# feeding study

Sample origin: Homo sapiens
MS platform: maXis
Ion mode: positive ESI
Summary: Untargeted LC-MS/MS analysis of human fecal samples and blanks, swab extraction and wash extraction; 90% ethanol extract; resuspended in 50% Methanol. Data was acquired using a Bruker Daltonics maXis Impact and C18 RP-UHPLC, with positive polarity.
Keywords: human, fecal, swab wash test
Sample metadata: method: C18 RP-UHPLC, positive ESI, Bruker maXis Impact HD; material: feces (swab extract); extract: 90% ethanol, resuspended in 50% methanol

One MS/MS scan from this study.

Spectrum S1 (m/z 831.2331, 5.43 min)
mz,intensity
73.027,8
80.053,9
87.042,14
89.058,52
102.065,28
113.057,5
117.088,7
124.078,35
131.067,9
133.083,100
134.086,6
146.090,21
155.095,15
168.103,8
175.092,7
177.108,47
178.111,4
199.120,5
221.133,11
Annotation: Low-mass fragments fit 124.078 C7H10NO+, 102.065 C3H8N3O+. No formula scored well. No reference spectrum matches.
